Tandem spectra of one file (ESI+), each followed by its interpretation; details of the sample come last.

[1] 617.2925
> 33 %: 617.2923 [C31H46NaO11+ (precursor)]
8–33 %: 105.0327 [C7H5O+], 163.0755 [C10H11O2+], 227.0560 [C10H11O6+]
≤ 8 %: 132.0634, 263.1955 [C15H28NaO2+], 275.1559, 443.2555, 448.2270, 579.3107
Result: Best ion formula, uncertain: C31H46NaO11+. This ion alone may not settle the call. Confidence 0.74. tR 366 s.

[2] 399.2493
> 33 %: 105.0330 [C7H5O+], 163.0746 [C10H11O2+]
8–33 %: 95.0829, 145.1197 [C8H17O2+], 199.0715 [C6H16O5P+], 200.0750, 271.1503, 299.1590 [C12H28O6P+ (*OP(=O)(OCCOCCCC)OCCOCCCC)], 379.3361, 399.2506 [C18H40O7P+ (precursor)]
Result: Likely Tri(butoxyethyl)phosphate, CCCCOCCOP(=O)(OCCOCCCC)OCCOCCCC (C18H39O7P, [M+H]+). Class: Organic phosphoric acids and derivatives. Confidence 0.71. tR 368 s.
Structure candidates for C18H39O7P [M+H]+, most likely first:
- 0.77 Tri(butoxyethyl)phosphate, CCCCOCCOP(=O)(OCCOCCCC)OCCOCCCC
- 0.04 tris[1-(2-methylpropoxy)ethyl] phosphate, CC(C)COC(C)OP(=O)(OC(C)OCC(C)C)OC(C)OCC(C)C
- 0.04 tris[2-(2-methylpropoxy)ethyl] phosphate, CC(C)COCCOP(=O)(OCCOCC(C)C)OCCOCC(C)C
- 0.15 not listed

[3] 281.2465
> 33 %: 109.0999 [C8H13+], 147.1160 [C11H15+], 245.2242 [C18H29+ (loss of 2 H2O)], 263.2353 [C18H31O+ (loss of H2O)]
8–33 %: 107.0824, 133.1000 [C10H13+], 135.1145 [C10H15+], 175.1470, 179.1428 [C12H19O+], 221.2243 [C16H29+ (loss of C2H4O2)]
Result: Ion C18H33O2+, likely [M+H]+ of C18H32O2; structure open. Confidence 0.79. tR 369 s.

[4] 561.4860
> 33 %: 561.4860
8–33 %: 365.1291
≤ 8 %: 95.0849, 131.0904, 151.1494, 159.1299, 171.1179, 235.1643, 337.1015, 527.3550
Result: Best ion formula, uncertain: C36H65O4+. This ion alone may not settle the call. tR 372 s.

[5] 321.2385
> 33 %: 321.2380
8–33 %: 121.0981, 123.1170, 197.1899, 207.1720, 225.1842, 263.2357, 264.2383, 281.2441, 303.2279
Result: Best ion formula, uncertain: C20H33O3+. A better scan would help confirm this. tR 373 s.

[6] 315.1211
> 33 %: 149.0579 [C9H9O2+]
8–33 %: 91.0513, 105.0334 [C7H5O+], 133.1003 [C10H13+], 149.0227 [C8H5O3+], 151.0672, 177.0863, 179.1420, 245.2228, 263.2320
Result: [M+H]+ of C18H18O5; best candidate, uncertain: Diethylene glycol dibenzoate, O=C(OCCOCCOC(=O)c1ccccc1)c1ccccc1. A better scan would help confirm this. Confidence 0.67. tR 373 s.
Structure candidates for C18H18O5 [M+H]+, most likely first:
- 0.67 Diethylene glycol dibenzoate, O=C(OCCOCCOC(=O)c1ccccc1)c1ccccc1
- 0.33 not listed

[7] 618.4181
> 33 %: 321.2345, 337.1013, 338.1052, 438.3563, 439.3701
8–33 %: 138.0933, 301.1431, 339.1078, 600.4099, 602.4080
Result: Best ion formula, uncertain: C32H60NO10+. tR 374 s.

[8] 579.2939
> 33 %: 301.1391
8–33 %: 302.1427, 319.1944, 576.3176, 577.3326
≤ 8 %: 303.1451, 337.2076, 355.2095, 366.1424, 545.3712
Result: Best ion formula, uncertain: C32H44NaO8+. A better scan would help confirm this. Confidence 0.87. tR 375 s.

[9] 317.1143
> 33 %: 105.0314 [C7H5O+], 149.0589 [C9H9O2+]
8–33 %: 106.0358, 150.0598, 163.1399, 219.0666, 253.0734, 267.0540, 297.0636, 301.1411
Result: Ion C15H22ClO5+, likely [M+H]+ of C15H21ClO5; structure open. A better scan would help confirm this. Confidence 0.72. tR 378 s.
Structure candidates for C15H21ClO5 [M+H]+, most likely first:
- 0.13 2-[2-[2-(2-chloroethoxy)ethoxy]ethoxy]ethyl benzoate, O=C(OCCOCCOCCOCCCl)c1ccccc1 (in silico)
- 0.87 not listed

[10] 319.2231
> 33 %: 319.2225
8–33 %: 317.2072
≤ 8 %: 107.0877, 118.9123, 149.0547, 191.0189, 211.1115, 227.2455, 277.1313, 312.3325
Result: Best ion formula, uncertain: C18H32NaO3+. This ion alone may not settle the call. tR 379 s.

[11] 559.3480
> 33 %: 227.1266 [C12H19O4+], 261.1102 [C15H17O4+], 371.2429 [C20H35O6+], 397.2191 [C21H33O7+], 415.2306 [C21H35O8+], 541.3342 [C29H49O9+ (loss of H2O)], 542.3410
8–33 %: 228.1321, 372.2465, 416.2341
Result: Best ion formula, uncertain: C29H51O10+. tR 380 s.

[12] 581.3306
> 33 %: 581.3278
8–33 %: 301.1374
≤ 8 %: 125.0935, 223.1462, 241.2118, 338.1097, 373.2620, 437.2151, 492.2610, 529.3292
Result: Best ion formula, uncertain: C29H50NaO10+. This ion alone may not settle the call. tR 380 s.

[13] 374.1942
> 33 %: 163.0752 [C10H11O2+], 177.0904 [C11H13O2+]
8–33 %: 105.0319 [C7H5O+], 119.0492 [C8H7O+], 164.0810, 178.0945
≤ 8 %: 91.0522 [C7H7+], 149.0589 [C9H9O2+], 327.1532, 371.2131
Result: Best ion formula, uncertain: C21H28NO5+. Confidence 0.69. tR 382 s.
Structure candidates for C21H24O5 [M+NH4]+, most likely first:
- 0.22 3-(3-benzoyloxypropoxy)propyl 4-methylbenzoate, Cc1ccc(C(=O)OCCCOCCCOC(=O)c2ccccc2)cc1
- 0.78 not listed

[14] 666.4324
> 33 %: 184.0730, 666.4332 [C33H65NO10P+ (precursor)]
8–33 %: 124.9997 [C2H6O4P+]
≤ 8 %: 104.1085, 163.0776, 185.0756, 186.0781, 365.1329, 366.1385, 367.1390
Result: A weak lead: PC 25:1;O2, C33H64NO10P, [M+H]+. Confidence 0.52. tR 384 s.

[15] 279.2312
> 33 %: 149.0223, 153.1268 [C10H17O+], 279.2319 [C18H31O2+ (precursor)]
8–33 %: 95.0848 [C7H11+], 107.0831 [C8H11+], 109.1001 [C8H13+], 123.1144 [C9H15+], 135.1156 [C10H15+], 150.0253, 261.2193 [C18H29O+ (loss of H2O)]
Result: The ion is C18H31O2+. Confidence 0.99. tR 385 s.

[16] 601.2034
> 33 %: 601.2030 [C32H34NaO10+ (precursor)]
8–33 %: 365.1349
≤ 8 %: 105.0320, 133.0849 [C6H13O3+], 149.0556 [C7H10NaO2+], 233.0749 [C11H14NaO4+], 261.1078, 594.9153, 599.3426, 599.4365
Result: Best ion formula, uncertain: C32H34NaO10+. This ion alone may not settle the call. Confidence 0.72. tR 385 s.

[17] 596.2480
> 33 %: 105.0324 [C7H5O+], 149.0578 [C9H9O2+], 163.0741 [C10H11O2+], 193.0858 [C11H13O3+], 341.1019 [C19H17O6+]
8–33 %: 221.1153 [C13H17O3+], 319.2241 [C20H31O3+], 342.1024, 369.1308 [C21H21O6+], 399.1404 [C22H23O7+]
Result: Best ion formula, uncertain: C32H38NO10+. Confidence 0.74. tR 385 s.

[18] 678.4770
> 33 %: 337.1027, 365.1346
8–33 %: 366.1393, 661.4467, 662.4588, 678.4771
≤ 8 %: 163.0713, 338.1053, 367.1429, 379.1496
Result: Best ion formula, uncertain: C35H68NO11+. A better scan would help confirm this. tR 385 s.

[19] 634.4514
> 33 %: 634.4514 [C33H64NO10+ (precursor)]
8–33 %: 177.1120 [C8H17O4+], 221.1339 [C17H17+], 337.1055, 365.1312, 472.3698, 617.4269 [C33H61O10+ (loss of NH3)], 618.4254
≤ 8 %: 133.0859 [C6H13O3+], 247.2032 [C17H27O+]
Result: [M+NH4]+ of C33H60O10; best candidate, uncertain: Nonoxynol-9, CCCCCCCCCc1ccc(OCCOCCOCCOCCOCCOCCOCCOCCOCCO)cc1. Confidence 0.58. tR 386 s.
Structure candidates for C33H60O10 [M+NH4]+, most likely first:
- 0.58 Nonoxynol-9, CCCCCCCCCc1ccc(OCCOCCOCCOCCOCCOCCOCCOCCOCCO)cc1
- 0.42 not listed

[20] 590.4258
> 33 %: 573.3972 [C31H57O9+ (loss of NH3)], 590.4257 [C31H60NO9+ (precursor)]
8–33 %: 133.0852, 177.1127, 574.3998
≤ 8 %: 166.0937, 291.2345, 335.2611, 366.1316, 447.2574 [C22H39O9+]
Result: Ion C31H60NO9+, likely [M+NH4]+ of C31H56O9; structure open. A better scan would help confirm this. Confidence 0.90. tR 386 s.
Structure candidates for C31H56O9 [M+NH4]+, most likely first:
- 0.47 CCCCCCCCCc1ccc(OCCOCCOCCOCCOCCOCCOCCOCCO)cc1
- 0.03 CCCCCCC(C)(C)c1ccc(OCCOCCOCCOCCOCCOCCOCCOCCO)cc1
- 0.50 not listed

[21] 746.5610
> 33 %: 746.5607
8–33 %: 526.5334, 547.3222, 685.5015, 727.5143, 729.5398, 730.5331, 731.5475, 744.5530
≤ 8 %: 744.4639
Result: Best ion formula, uncertain: C37H80NO13+. A better scan would help confirm this. tR 386 s.

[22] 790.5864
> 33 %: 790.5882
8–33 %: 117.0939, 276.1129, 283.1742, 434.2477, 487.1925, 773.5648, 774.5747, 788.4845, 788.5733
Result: Best ion formula, uncertain: C39H84NO14+. A better scan would help confirm this. tR 386 s.

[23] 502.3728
> 33 %: 359.2051 [C18H31O7+], 485.3449 [C27H49O7+ (loss of NH3)], 502.3711 [C27H52NO7+ (precursor)]
8–33 %: 163.0722, 261.1072, 291.2306, 305.1746, 360.2117, 486.3472, 487.3479
Result: Ion C27H52NO7+, likely [M+NH4]+ of C27H48O7; structure open. A better scan would help confirm this. Confidence 0.87. tR 387 s.
Structure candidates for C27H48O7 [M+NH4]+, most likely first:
- 0.13 CCCCCCC(C)(C)c1ccc(OCCOCCOCCOCCOCCOCCO)cc1
- 0.03 CCCCCCCCCc1ccc(OCCOCCOCCOCCOCCOCCO)cc1
- 0.84 not listed

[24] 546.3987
> 33 %: 403.2320 [C20H35O8+], 529.3727 [C29H53O8+ (loss of NH3)], 530.3771, 546.3984 [C29H56NO8+ (precursor)]
8–33 %: 133.0857, 177.1112, 221.1387, 291.2287 [C19H31O2+], 337.1018, 404.2362
Result: Ion C29H56NO8+, likely [M+NH4]+ of C29H52O8; structure open. A better scan would help confirm this. Confidence 0.80. tR 387 s.
Structure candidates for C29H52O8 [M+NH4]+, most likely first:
- 0.06 CCCCCCC(C)(C)c1ccc(OCCOCCOCCOCCOCCOCCOCCO)cc1
- 0.04 CCCCCCCCCc1ccc(OCCOCCOCCOCCOCCOCCOCCO)cc1
- 0.90 not listed

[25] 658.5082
> 33 %: 658.5089 [C33H72NO11+ (precursor)]
8–33 %: 639.4615, 641.4816 [C33H69O11+ (loss of NH3)], 642.4823, 656.4895
≤ 8 %: 133.0839 [C6H13O3+], 177.1116 [C8H17O4+], 221.1354 [C10H21O5+], 459.2755 [C20H43O11+], 640.4696
Result: Best ion formula, uncertain: C33H72NO11+. A better scan would help confirm this. Confidence 0.86. tR 391 s.

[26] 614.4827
> 33 %: 614.4818 [C31H68NO10+ (precursor)]
8–33 %: 177.1113 [C8H17O4+], 415.2527 [C18H39O10+], 595.4401, 597.4551 [C31H65O10+ (loss of NH3)], 598.4600, 612.4686
≤ 8 %: 133.0847 [C6H13O3+], 309.1935, 337.1068
Result: Ion C31H68NO10+, likely [M+NH4]+ of C31H64O10; structure open. A better scan would help confirm this. Confidence 0.90. tR 391 s.
Structure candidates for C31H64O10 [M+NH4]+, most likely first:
- 0.30 CCCCCCCCCCCCCOCCOCCOCCOCCOCCOCCOCCOCCOCCO
- 0.07 CC(C)CCCCCCCCCCOCCOCCOCCOCCOCCOCCOCCOCCOCCO
- 0.05 CCCCCCCCCCC(C)COCCOCCOCCOCCOCCOCCOCCOCCOCCO
- 0.58 not listed

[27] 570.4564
> 33 %: 553.4296 [C29H61O9+ (loss of NH3)], 570.4557 [C29H64NO9+ (precursor)]
8–33 %: 133.0860 [C6H13O3+], 177.1113 [C8H17O4+], 371.2252 [C16H35O9+], 554.4341, 555.4305, 568.4366
≤ 8 %: 199.1321 [C11H19O3+], 221.1350 [C10H21O5+]
Result: Ion C29H64NO9+, likely [M+NH4]+ of C29H60O9; structure open. Class: Organooxygen compounds. A better scan would help confirm this. Confidence 0.88. tR 392 s.
Structure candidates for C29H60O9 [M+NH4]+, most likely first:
- 0.27 CCCCCCCCCCCCCOCCOCCOCCOCCOCCOCCOCCOCCO
- 0.06 CC(C)CCCCCCCCCCOCCOCCOCCOCCOCCOCCOCCOCCO
- 0.67 not listed

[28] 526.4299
> 33 %: 327.2000 [C14H31O8+], 509.4045 [C27H57O8+ (loss of NH3)], 526.4290 [C27H60NO8+ (precursor)]
8–33 %: 133.0853, 177.1119, 227.1260 [C12H19O4+], 245.1368 [C12H21O5+], 309.1887, 328.2056, 510.4076
Result: Ion C27H60NO8+, likely [M+NH4]+ of C27H56O8; structure open. Confidence 0.89. tR 393 s.
Structure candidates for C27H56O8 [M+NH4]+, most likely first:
- 0.15 CC(C)CCCCCCCCCCOCCOCCOCCOCCOCCOCCOCCO
- 0.13 CCCCCCCCCCCCCOCCOCCOCCOCCOCCOCCOCCO
- 0.72 not listed

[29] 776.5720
> 33 %: 776.5711
8–33 %: 759.5449 [C38H79O14+ (loss of NH3)]
≤ 8 %: 133.0841 [C6H13O3+], 177.1106 [C8H17O4+], 221.1433, 309.1909 [C14H29O7+], 760.5481, 761.5384, 773.5607, 774.5649
Result: Best ion formula, uncertain: C38H82NO14+. This ion alone may not settle the call. Confidence 0.72. tR 393 s.

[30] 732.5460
> 33 %: 732.5459 [C36H78NO13+ (precursor)]
8–33 %: 715.5179 [C36H75O13+ (loss of NH3)]
≤ 8 %: 133.0851 [C6H13O3+], 177.1104 [C8H17O4+], 221.1374 [C10H21O5+], 271.2629 [C17H35O2+], 353.2147 [C16H33O8+], 716.5233, 729.5331, 730.5341
Result: [M+NH4]+ of C36H74O13; a weak lead is CCCCCCCCCCCCOCCOCCOCCOCCOCCOCCOCCOCCOCCOCCOCCOCCO or something close to it. A better scan would help confirm this. Confidence 0.64. tR 394 s.
Structure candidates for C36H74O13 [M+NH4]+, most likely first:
- 0.64 CCCCCCCCCCCCOCCOCCOCCOCCOCCOCCOCCOCCOCCOCCOCCOCCO
- 0.36 not listed

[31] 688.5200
> 33 %: 688.5194 [C34H74NO12+ (precursor)]
8–33 %: 133.0849 [C6H13O3+], 671.4916 [C34H71O12+ (loss of NH3)]
≤ 8 %: 221.1385 [C10H21O5+], 227.2339 [C15H31O+], 301.2728 [C18H37O3+], 503.3051 [C22H47O12+], 672.4940, 685.5092, 686.5074
Result: Ion C34H74NO12+, likely [M+NH4]+ of C34H70O12; structure open. A better scan would help confirm this. Confidence 0.85. tR 395 s.
Structure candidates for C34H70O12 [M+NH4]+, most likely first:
- 0.34 CCCCCCCCCCCCOCCOCCOCCOCCOCCOCCOCCOCCOCCOCCOCCO
- 0.66 not listed

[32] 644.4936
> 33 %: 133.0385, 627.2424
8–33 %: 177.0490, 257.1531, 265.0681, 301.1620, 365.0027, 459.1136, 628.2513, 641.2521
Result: Best ion formula, uncertain: C32H70NO11+. A better scan would help confirm this. tR 396 s.

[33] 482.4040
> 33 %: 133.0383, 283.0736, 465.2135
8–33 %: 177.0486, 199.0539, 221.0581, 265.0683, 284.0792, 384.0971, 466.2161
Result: The ion is C25H56NO7+. A better scan would help confirm this. Some main peaks are unassigned, so the spectrum may be mixed. tR 397 s.

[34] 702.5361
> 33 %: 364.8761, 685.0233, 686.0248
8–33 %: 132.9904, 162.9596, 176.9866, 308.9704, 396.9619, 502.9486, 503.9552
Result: The ion is C35H76NO12+. A better scan would help confirm this. tR 398 s.

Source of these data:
Source: Homo sapiens
Acquired on: maXis
Preparation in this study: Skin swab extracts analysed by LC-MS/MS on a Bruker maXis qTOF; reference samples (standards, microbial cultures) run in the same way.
Sample: material: skin swab
Dataset: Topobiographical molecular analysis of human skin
